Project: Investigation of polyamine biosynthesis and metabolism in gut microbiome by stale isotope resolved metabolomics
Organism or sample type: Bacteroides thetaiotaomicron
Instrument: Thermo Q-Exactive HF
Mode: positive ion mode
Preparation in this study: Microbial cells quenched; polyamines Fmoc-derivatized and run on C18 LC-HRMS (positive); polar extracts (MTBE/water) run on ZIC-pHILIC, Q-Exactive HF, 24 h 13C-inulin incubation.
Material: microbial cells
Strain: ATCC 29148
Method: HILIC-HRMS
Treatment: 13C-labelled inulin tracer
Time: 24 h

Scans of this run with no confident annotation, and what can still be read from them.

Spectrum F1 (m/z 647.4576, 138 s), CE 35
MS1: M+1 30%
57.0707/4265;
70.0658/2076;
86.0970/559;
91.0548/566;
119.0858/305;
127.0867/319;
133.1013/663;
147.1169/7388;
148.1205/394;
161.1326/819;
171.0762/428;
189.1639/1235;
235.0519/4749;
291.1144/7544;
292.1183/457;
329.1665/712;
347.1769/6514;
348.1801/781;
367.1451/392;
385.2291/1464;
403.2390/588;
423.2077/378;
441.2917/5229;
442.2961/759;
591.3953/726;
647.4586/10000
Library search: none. No formula scored well. Low-mass fragments fit 161.1326 C12H17+, 147.1169 C11H15+, 133.1013 C10H13+, 91.0548 C7H7+, 86.0970 C5H12N+, 70.0658 C4H8N+. Often a marker: 70.0658 (proline immonium); isomers are possible.

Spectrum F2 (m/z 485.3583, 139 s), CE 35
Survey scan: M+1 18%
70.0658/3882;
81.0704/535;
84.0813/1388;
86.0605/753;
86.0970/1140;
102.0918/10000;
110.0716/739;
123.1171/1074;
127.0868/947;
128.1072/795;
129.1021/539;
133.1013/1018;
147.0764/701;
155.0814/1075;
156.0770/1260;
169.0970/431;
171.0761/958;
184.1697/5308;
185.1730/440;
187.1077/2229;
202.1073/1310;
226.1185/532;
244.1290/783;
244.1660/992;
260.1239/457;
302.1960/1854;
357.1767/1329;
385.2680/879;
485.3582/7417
Ion formula probably C26H49N2O6+.
Possible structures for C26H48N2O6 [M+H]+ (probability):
- CCON1C(C)(C)CC(OC(=O)CCC(=O)OC2CC(C)(C)N(OCC)C(C)(C)C2)CC1(C)C (19%)
- CC1(C)CC(OC(=O)CCC(=O)OC2CC(C)(C)N(CCO)C(C)(C)C2)CC(C)(C)N1CCO (15%)
- CC(O)N1C(C)(C)CC(OC(=O)CCC(=O)OC2CC(C)(C)N(C(C)O)C(C)(C)C2)CC1(C)C (4%)
- other (62%)
Assigned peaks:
- 485.3582 precursor
- 302.1960 C15H28NO5+
- 202.1073 C9H16NO4+
- 187.1077 C8H15N2O3+
- 184.1697 C11H22NO+
- 171.0761 C7H11N2O3+
- 169.0970 C8H13N2O2+
- 155.0814 C7H11N2O2+
- 147.0764 C5H11N2O3+
- 133.1013 C10H13+
- 129.1021 C6H13N2O+
- 128.1072 C7H14NO+
- 127.0868 C6H11N2O+
- 123.1171 C9H15+
- 102.0918 C5H12NO+
- 86.0970 C5H12N+
- 86.0605 C4H8NO+
- 84.0813 C5H10N+
- 81.0704 C6H9+
- 70.0658 C4H8N+

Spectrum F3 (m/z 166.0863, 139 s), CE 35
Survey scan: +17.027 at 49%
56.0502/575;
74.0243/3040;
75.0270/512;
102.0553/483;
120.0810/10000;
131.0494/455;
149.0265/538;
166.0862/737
The ion is C9H12NO2+. Class: Carboxylic acids and derivatives. A better scan would help confirm this.
Assigned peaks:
- 166.0862 precursor
- 131.0494 C9H7O+
- 120.0810 C8H10N+
- 102.0553 C4H8NO2+
- 74.0243 C2H4NO2+
- 56.0502 C3H6N+
